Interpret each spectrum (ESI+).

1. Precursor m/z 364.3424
52.0596 / 2
57.0704 / 9 = C4H9+
71.0859 / 6 = C5H11+
73.0288 / 5 = C3H5O2+
80.9480 / 5
85.1015 / 3
89.0599 / 79
90.0632 / 3
90.9768 / 14
91.8904 / 6
105.9794 / 3
108.9697 / 3
117.9037 / 2
118.0175 / 2
133.0860 / 15
134.0889 / 3
151.0967 / 100 = C6H15O4+
152.1002 / 6
158.9338 / 2
158.9642 / 4
162.0570 / 2
184.8889 / 9
202.1172 / 2
316.3362 / 3
-> Tentatively 2-[2-(2-tetradecoxyethoxy)ethoxy]ethanol, CCCCCCCCCCCCCCOCCOCCOCCO or a related isomer (C20H42O4, [M+NH4]+). Class: Organooxygen compounds. Retention 6.7 min.
Structure candidates for C20H42O4 [M+NH4]+, most likely first: 2-[2-(2-tetradecoxyethoxy)ethoxy]ethanol, CCCCCCCCCCCCCCOCCOCCOCCO (0.51) | 2-[2-(2-tetradecan-2-yloxyethoxy)ethoxy]ethanol, CCCCCCCCCCCCC(C)OCCOCCOCCO (0.05) | something else (0.44)

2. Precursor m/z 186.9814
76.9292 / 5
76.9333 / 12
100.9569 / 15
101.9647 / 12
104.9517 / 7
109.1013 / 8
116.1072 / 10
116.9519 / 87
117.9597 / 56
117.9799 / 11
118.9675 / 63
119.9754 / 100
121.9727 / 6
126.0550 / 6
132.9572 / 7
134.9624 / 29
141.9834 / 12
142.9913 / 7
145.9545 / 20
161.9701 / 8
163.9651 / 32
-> Likely inorganic or metal-containing ion. Retention 6.5 min.

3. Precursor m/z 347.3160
57.0704 / 2
65.9870 / 2
69.0703 / 2
81.0702 / 2
89.0598 / 100
90.0632 / 3
90.9767 / 8
91.8906 / 2
95.0858 / 2
97.9486 / 1
107.0703 / 5 = C4H11O3+
127.1113 / 2
131.0705 / 2
133.0862 / 14
151.0967 / 71 = C6H15O4+
152.0999 / 4
161.9605 / 2
162.1323 / 2
193.9566 / 2
244.0855 / 2
278.8822 / 2
317.8226 / 2
-> [M+H]+ of C20H42O4; probably 2-[2-(2-tetradecoxyethoxy)ethoxy]ethanol, CCCCCCCCCCCCCCOCCOCCOCCO or a near isomer. Class: Organooxygen compounds. Retention 6.5 min.
Structure candidates for C20H42O4 [M+H]+, most likely first: 2-[2-(2-tetradecoxyethoxy)ethoxy]ethanol, CCCCCCCCCCCCCCOCCOCCOCCO (0.74) | something else (0.26)

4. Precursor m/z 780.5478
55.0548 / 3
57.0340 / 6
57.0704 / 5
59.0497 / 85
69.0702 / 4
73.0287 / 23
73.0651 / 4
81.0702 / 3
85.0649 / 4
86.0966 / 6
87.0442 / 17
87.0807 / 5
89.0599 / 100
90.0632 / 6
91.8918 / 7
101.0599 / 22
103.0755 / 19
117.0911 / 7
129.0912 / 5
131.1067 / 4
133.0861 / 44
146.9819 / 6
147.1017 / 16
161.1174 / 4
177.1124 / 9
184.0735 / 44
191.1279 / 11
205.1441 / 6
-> By mass alone: 147.1017 C7H15O3+, 133.0861 C6H13O3+, 129.0912 C7H13O2+, 117.0911 C6H13O2+, 103.0755 C5H11O2+, 101.0599 C5H9O2+, 89.0599 C4H9O2+, 87.0807 C5H11O+, 87.0442 C4H7O2+, 86.0966 C5H12N+, 73.0287 C3H5O2+, 59.0497 C3H7O+, 57.0340 C3H5O+. Possible markers: 133.0861 (polyethylene glycol unit), 89.0599 (polyethylene glycol unit). No formula scored well. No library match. Retention 6.6 min.

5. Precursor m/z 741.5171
55.0548 / 4 = C4H7+
57.0340 / 6 = C3H5O+
57.0704 / 6 = C4H9+
59.0497 / 73 = C3H7O+
65.0497 / 3
69.0703 / 4 = C5H9+
73.0287 / 13 = C3H5O2+
73.0651 / 6 = C4H9O+
83.0857 / 4 = C6H11+
85.0648 / 3
87.0442 / 16 = C4H7O2+
87.0806 / 5 = C5H11O+
89.0599 / 100
90.0632 / 4
101.0599 / 15 = C5H9O2+
101.0961 / 3
103.0755 / 22 = C5H11O2+
129.0911 / 3
133.0861 / 30
145.1226 / 4
147.1018 / 19 = C7H15O3+
159.1382 / 4 = C9H19O2+
177.1122 / 6
184.0736 / 6
191.1280 / 11 = C9H19O4+
205.1437 / 5 = C10H21O4+
306.2798 / 5 = C20H36NO+
308.2943 / 3
-> Tentative composition C42H69N4O7+. A better scan would help confirm this. Retention 6.5 min.

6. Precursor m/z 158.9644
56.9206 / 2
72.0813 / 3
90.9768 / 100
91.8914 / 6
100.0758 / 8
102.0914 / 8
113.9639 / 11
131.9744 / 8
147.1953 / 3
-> Likely inorganic or metal-containing ion. Retention 6.5 min.

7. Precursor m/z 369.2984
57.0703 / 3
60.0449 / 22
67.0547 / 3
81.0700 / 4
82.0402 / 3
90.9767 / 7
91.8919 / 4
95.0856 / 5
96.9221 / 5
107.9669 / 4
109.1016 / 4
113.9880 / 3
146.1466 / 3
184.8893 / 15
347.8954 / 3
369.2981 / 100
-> By mass alone: 109.1016 C8H13+, 95.0856 C7H11+, 82.0402 C3H4N3+, 81.0700 C6H9+, 67.0547 C5H7+, 60.0449 C2H6NO+, 57.0703 C4H9+. No formula scored well. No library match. Retention 6.5 min.

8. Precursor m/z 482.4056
54.9230 / 3
64.9779 / 6
77.9087 / 3
87.0440 / 4
89.0598 / 100
90.0631 / 4
90.9767 / 9
104.1199 / 4
133.0861 / 58
141.8247 / 3
147.0293 / 3
177.1126 / 8
195.1229 / 4
210.9087 / 4
226.9518 / 3
264.8883 / 3
283.1753 / 45 = C12H27O7+
284.1789 / 6
-> Likely formula C25H52O7 ([M+NH4]+, ion C25H56NO7+). Class: Organooxygen compounds. Retention 6.5 min.
Structure candidates for C25H52O7 [M+NH4]+, most likely first: CCCCCCCCCCCCCOCCOCCOCCOCCOCCOCCO (0.23) | CCCCCCCCCCCC(C)OCCOCCOCCOCCOCCOCCO (in silico) (0.09) | something else (0.68)

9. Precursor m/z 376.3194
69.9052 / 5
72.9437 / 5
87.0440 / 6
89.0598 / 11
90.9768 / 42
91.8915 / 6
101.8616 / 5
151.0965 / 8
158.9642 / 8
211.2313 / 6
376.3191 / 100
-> By mass alone: 89.0598 C4H9O2+, 87.0440 C4H7O2+. Possible markers: 89.0598 (polyethylene glycol unit). No formula scored well. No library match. Retention 6.6 min.

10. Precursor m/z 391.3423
57.0704 / 6 = C4H9+
71.0859 / 15 = C5H11+
76.0239 / 1
85.1012 / 2
87.0442 / 4
89.0599 / 100
90.0631 / 4
90.9767 / 2
91.8911 / 6
107.0704 / 7 = C4H11O3+
120.9871 / 2
133.0861 / 42
149.0235 / 69
150.0268 / 4
151.0914 / 2
151.0968 / 13 = C6H15O4+
167.0342 / 6
177.1122 / 6
184.8894 / 3
195.1229 / 60 = C8H19O5+
196.1259 / 7
376.0971 / 2
-> Tentatively 2-[2-[2-(2-tetradecoxyethoxy)ethoxy]ethoxy]ethanol, CCCCCCCCCCCCCCOCCOCCOCCOCCO or a related isomer (C22H46O5, [M+H]+). Class: Organooxygen compounds. Retention 6.5 min.
Structure candidates for C22H46O5 [M+H]+, most likely first: 2-[2-[2-(2-tetradecoxyethoxy)ethoxy]ethoxy]ethanol, CCCCCCCCCCCCCCOCCOCCOCCOCCO (0.65) | something else (0.35)

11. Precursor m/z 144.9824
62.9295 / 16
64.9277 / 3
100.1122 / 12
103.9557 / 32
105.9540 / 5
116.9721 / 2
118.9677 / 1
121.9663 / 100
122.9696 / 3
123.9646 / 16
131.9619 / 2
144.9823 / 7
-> Likely inorganic or metal-containing ion. Retention 6.5 min.

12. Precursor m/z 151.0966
58.0657 / 10
59.0734 / 14
69.9386 / 5
88.0044 / 18
89.0598 / 100 = C4H9O2+ (piece *CCOCCO)
90.0633 / 7
91.0627 / 5
96.0835 / 5
106.8717 / 5
110.0602 / 8
110.0717 / 7
111.0796 / 6
115.9642 / 5
124.0757 / 6
124.0871 / 7
128.0193 / 15
134.0600 / 6
151.0979 / 7 = C6H15O4+ (precursor)
-> [M+H]+ of C6H14O4, probably Triethylene glycol, OCCOCCOCCO. Class: Organooxygen compounds. Retention 6.5 min.
Structure candidates for C6H14O4 [M+H]+, most likely first: Triethylene glycol, OCCOCCOCCO (0.73) | something else (0.27)

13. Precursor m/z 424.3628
60.0449 / 6
71.0859 / 9 = C5H11+
74.8953 / 6
81.0702 / 6 = C6H9+
87.0443 / 8 = C4H7O2+
89.0599 / 100
89.9380 / 6
90.9771 / 7
91.8921 / 17
104.0268 / 7
133.0860 / 59
149.0233 / 14
151.0971 / 8 = C6H15O4+
177.1116 / 8
177.9149 / 8
195.1231 / 13 = C8H19O5+
200.9322 / 7
217.1049 / 7
218.1202 / 7
226.0216 / 8
239.1492 / 54 = C10H23O6+
304.3395 / 7
346.2034 / 8
-> [M+NH4]+ of C22H46O6; probably Laureth-5, CCCCCCCCCCCCOCCOCCOCCOCCOCCO or a near isomer. Class: Organooxygen compounds. Retention 6.7 min.
Structure candidates for C22H46O6 [M+NH4]+, most likely first: Laureth-5, CCCCCCCCCCCCOCCOCCOCCOCCOCCO (0.47) | CCCCCCCCCCC(C)OCCOCCOCCOCCOCCO (0.17) | CCCCCCCCCC(CC)OCCOCCOCCOCCOCCO (0.09) | CCCCCCCC(CCCC)OCCOCCOCCOCCOCCO (0.04) | something else (0.23)

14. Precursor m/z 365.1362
51.0100 / 1
57.0705 / 4
71.0858 / 3
73.0288 / 4
80.9482 / 3
82.9453 / 2
89.0599 / 90
90.0632 / 7
90.9768 / 3
107.0705 / 4
133.0862 / 12
134.0893 / 1
140.0547 / 1
140.0687 / 1
151.0967 / 100 = C6H15O4+
152.1001 / 10
184.8890 / 3
205.0935 / 1
217.9270 / 1
365.1363 / 9 = C20H22NaO5+ (precursor)
-> [M+Na]+ of C20H22O5; best candidate, uncertain: Di(propylene glycol) dibenzoate, CC(COCC(C)OC(=O)c1ccccc1)OC(=O)c1ccccc1. Class: Benzene and substituted derivatives. Another ion of the same compound would help confirm this. Retention 6.5 min.

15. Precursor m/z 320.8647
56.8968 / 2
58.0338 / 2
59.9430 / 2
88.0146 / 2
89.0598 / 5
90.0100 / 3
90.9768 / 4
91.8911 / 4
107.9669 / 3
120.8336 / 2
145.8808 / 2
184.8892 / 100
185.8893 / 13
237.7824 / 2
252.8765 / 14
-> Likely inorganic or metal-containing ion. Retention 6.5 min.

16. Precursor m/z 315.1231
72.9382 / 1
80.9482 / 2
91.8913 / 2
95.0859 / 2
105.0337 / 17 = C7H5O+ benzoyl
149.0600 / 100 = C9H9O2+ (piece *CCOC(=O)c1ccccc1)
150.0634 / 10
183.0542 / 2
245.2206 / 1
312.0689 / 2
-> [M+H]+ of C18H18O5, probably Diethylene glycol dibenzoate, O=C(OCCOCCOC(=O)c1ccccc1)c1ccccc1. Retention 6.5 min.
Structure candidates for C18H18O5 [M+H]+, most likely first: Diethylene glycol dibenzoate, O=C(OCCOCCOC(=O)c1ccccc1)c1ccccc1 (0.84) | something else (0.16)

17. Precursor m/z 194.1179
58.0657 / 16 = C3H8N+
59.0497 / 3 = C3H7O+
60.0449 / 6 = C2H6NO+
73.0288 / 3 = C3H5O2+
83.9300 / 2
87.0444 / 2
89.0598 / 21
91.8917 / 3
93.0700 / 6 = C7H9+
105.0699 / 2
107.0491 / 2
107.0856 / 6 = C8H11+
119.0853 / 2
126.9722 / 3
131.9510 / 3
133.0860 / 4
135.0442 / 48 = C8H7O2+
135.1170 / 63 = C10H15+
135.9569 / 2
136.0477 / 5
136.1204 / 5
137.0960 / 2
149.0596 / 2
149.9615 / 2
152.0823 / 2
152.1434 / 5
172.9775 / 2
194.1177 / 100 = C11H16NO2+ (precursor)
-> Tentative composition C11H16NO2+. Retention 6.5 min.
Structure candidates, most likely first: (3-carboxyphenyl)methyl-trimethylazanium, C[N+](C)(C)Cc1cccc(C(=O)O)c1 as [M]+ (0.30) | (4-carboxyphenyl)methyl-trimethylazanium, C[N+](C)(C)Cc1ccc(C(=O)O)cc1 as [M]+ (0.17) | 1,3-Benzodioxolylbutanamine, CCC(N)Cc1ccc2c(c1)OCO2 as [M+H]+ (0.07) | something else (0.46)

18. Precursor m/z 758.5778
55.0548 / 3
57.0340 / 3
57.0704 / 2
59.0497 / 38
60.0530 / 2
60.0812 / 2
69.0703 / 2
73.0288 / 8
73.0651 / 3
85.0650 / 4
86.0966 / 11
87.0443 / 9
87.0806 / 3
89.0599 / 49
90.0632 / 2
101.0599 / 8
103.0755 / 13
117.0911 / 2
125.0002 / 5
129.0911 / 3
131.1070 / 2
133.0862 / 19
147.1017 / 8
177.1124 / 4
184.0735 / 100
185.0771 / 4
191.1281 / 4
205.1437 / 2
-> By mass alone: 147.1017 C7H15O3+, 133.0862 C6H13O3+, 103.0755 C5H11O2+, 101.0599 C5H9O2+, 89.0599 C4H9O2+, 87.0443 C4H7O2+, 86.0966 C5H12N+, 73.0288 C3H5O2+, 59.0497 C3H7O+. Possible markers: 133.0862 (polyethylene glycol unit), 89.0599 (polyethylene glycol unit). No formula scored well. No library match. Retention 6.7 min.

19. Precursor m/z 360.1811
80.0830 / 1
80.9480 / 3
90.9769 / 2
91.9809 / 1
95.0492 / 1
95.0854 / 1
105.0337 / 35 = C7H5O+
106.0372 / 3
147.0390 / 1
162.0760 / 1
163.0756 / 100 = C10H11O2+
164.0790 / 10
178.9143 / 1
183.9776 / 1
184.8891 / 3
308.0930 / 1
311.3419 / 1
-> [M+NH4]+ of C20H22O5; best candidate, uncertain: Di(propylene glycol) dibenzoate, CC(COCC(C)OC(=O)c1ccccc1)OC(=O)c1ccccc1. Class: Benzene and substituted derivatives. Retention 6.5 min.
Structure candidates for C20H22O5 [M+NH4]+, most likely first: Di(propylene glycol) dibenzoate, CC(COCC(C)OC(=O)c1ccccc1)OC(=O)c1ccccc1 (0.62) | 2-(2-benzoyloxypropoxy)propyl benzoate, CC(COC(=O)c1ccccc1)OCC(C)OC(=O)c1ccccc1 (0.14) | 2-(1-benzoyloxypropan-2-yloxy)propyl benzoate, CC(COC(=O)c1ccccc1)OC(C)COC(=O)c1ccccc1 (0.06) | 3-(3-benzoyloxypropoxy)propyl benzoate, O=C(OCCCOCCCOC(=O)c1ccccc1)c1ccccc1 (0.04) | something else (0.14)

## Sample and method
MS platform: Q Exactive
This injection: run type: blank; method: C18 positive mode DDA Q Exactive
Project: Maternal Infant Mouse Antibiotics
